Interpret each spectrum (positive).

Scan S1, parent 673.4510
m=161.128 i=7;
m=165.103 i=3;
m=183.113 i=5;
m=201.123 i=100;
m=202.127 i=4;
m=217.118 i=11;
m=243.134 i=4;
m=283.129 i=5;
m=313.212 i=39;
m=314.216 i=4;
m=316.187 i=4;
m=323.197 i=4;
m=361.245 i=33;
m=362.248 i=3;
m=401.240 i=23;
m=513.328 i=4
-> Ion formula probably C32H61N6O9+. Estimated probability 0.51. Retention time: 4.5 min.
Annotated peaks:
  401.240 = C18H33N4O6+
  361.245 = C16H33N4O5+
  243.134 = C11H19N2O4+
  217.118 = C9H17N2O4+
  183.113 = C9H15N2O2+
  161.128 = C7H17N2O2+

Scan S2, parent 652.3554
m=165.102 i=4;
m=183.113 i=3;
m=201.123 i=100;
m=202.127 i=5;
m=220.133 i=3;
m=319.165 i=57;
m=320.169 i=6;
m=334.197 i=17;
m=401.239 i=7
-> Ion formula probably C29H51N5NaO10+. Another ion of the same compound would help confirm this. Estimated probability 0.75. Retention time: 3.9 min.
Annotated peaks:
  334.197 = C14H28N3O6+
  319.165 = C17H23N2O4+

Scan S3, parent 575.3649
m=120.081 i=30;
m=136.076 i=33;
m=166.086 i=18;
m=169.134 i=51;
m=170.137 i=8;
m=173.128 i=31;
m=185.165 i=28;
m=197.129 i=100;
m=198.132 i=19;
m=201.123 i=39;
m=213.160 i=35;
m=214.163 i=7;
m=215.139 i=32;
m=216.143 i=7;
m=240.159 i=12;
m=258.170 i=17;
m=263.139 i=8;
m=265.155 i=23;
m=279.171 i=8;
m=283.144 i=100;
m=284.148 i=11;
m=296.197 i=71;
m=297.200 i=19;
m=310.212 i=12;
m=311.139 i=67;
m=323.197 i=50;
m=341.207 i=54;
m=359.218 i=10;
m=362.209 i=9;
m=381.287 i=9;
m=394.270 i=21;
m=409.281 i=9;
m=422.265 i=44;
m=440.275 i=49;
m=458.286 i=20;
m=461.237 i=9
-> By mass alone: 173.128 C8H17N2O2+, 169.134 C9H17N2O+, 136.076 C8H10NO+, 120.081 C8H10N+. Formula candidates: C27H51N4O9+, score 0.35. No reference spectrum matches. Retention time: 3.9 min.

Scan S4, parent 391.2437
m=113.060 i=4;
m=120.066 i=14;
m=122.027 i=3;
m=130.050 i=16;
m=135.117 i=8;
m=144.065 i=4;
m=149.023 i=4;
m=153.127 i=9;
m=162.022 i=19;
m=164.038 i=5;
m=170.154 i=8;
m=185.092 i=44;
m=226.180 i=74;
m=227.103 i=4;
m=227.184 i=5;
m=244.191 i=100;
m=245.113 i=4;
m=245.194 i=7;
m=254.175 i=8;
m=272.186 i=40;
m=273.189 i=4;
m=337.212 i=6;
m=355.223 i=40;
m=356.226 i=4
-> Ion formula probably C18H35N2O7+. Estimated probability 0.63. Retention time: 4.3 min.
Annotated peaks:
  355.223 = C18H31N2O5+ (2 H2O lost)
  337.212 = C18H29N2O4+ (3 H2O lost)
  272.186 = C14H26NO4+
  254.175 = C14H24NO3+
  244.191 = C13H26NO3+
  226.180 = C13H24NO2+
  185.092 = C8H13N2O3+
  170.154 = C10H20NO+
  153.127 = C10H17O+
  144.065 = C6H10NO3+
  135.117 = C10H15+
  130.050 = C5H8NO3+
  120.066 = C4H10NO3+

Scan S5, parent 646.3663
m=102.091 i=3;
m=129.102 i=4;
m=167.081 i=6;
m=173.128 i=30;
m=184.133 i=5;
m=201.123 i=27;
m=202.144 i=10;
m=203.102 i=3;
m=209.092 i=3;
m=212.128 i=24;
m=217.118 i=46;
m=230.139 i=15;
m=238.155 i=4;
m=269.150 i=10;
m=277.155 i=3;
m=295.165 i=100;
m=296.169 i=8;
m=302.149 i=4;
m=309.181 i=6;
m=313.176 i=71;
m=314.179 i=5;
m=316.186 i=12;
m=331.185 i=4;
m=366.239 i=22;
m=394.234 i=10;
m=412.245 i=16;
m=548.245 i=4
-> By mass alone: 173.128 C8H17N2O2+, 167.081 C8H11N2O2+. Formula: undetermined. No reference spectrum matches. Retention time: 4.1 min.

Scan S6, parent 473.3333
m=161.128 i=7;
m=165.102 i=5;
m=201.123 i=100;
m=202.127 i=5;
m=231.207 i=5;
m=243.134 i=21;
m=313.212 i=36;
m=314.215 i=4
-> By mass alone: 165.102 C9H13N2O+, 161.128 C7H17N2O2+. Formula candidates: C23H45N4O6+, score 0.27. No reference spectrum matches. Retention time: 4.4 min.

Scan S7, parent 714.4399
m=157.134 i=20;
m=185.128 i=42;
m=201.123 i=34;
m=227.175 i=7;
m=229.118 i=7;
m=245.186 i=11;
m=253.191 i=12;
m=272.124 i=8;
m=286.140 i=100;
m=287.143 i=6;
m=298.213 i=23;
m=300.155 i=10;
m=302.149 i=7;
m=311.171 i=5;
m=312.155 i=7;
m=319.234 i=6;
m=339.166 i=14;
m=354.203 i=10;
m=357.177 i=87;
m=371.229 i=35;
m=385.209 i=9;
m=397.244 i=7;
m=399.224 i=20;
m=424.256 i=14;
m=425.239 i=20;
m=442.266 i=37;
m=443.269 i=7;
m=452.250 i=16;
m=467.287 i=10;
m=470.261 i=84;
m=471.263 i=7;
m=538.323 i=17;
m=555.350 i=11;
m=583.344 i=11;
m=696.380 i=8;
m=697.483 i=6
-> C33H60N7O10+; most likely C33H59N7O10 as [M+H]+. No structure assigned. Class: Carboxylic acids and derivatives. Estimated probability 0.73. Retention time: 3.9 min.
Annotated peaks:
  583.344 = C27H47N6O8+
  538.323 = C26H44N5O7+
  470.261 = C21H36N5O7+
  319.234 = C14H31N4O4+
  302.149 = C16H20N3O3+
  300.155 = C13H22N3O5+
  298.213 = C15H28N3O3+
  272.124 = C11H18N3O5+
  253.191 = C14H25N2O2+
  245.186 = C12H25N2O3+
  229.118 = C10H17N2O4+
  227.175 = C12H23N2O2+
  185.128 = C9H17N2O2+
  157.134 = C8H17N2O+

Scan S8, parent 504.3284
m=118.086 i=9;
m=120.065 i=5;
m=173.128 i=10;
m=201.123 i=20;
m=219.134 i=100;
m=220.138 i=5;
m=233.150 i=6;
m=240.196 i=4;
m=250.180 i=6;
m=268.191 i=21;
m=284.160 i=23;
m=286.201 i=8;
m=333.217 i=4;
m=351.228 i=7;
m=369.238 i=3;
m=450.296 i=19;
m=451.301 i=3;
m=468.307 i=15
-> Ion formula probably C24H46N3O8+. Estimated probability 0.80. Retention time: 4.1 min.
Annotated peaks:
  468.307 = C24H42N3O6+ (2 H2O lost)
  450.296 = C24H40N3O5+ (3 H2O lost)
  286.201 = C15H28NO4+
  284.160 = C13H22N3O4+
  268.191 = C15H26NO3+
  250.180 = C15H24NO2+
  240.196 = C14H26NO2+
  233.150 = C10H21N2O4+
  219.134 = C9H19N2O4+
  173.128 = C8H17N2O2+
  120.065 = C4H10NO3+
  118.086 = C5H12NO2+

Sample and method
Sample origin: Streptomyces sp.
Mass spectrometer: Q Exactive
Run details: method: C18 reversed phase, positive mode DDA, Q Exactive; material: culture extract; medium: ISP-2 agar; extract: methanol; time: 14 days
Title: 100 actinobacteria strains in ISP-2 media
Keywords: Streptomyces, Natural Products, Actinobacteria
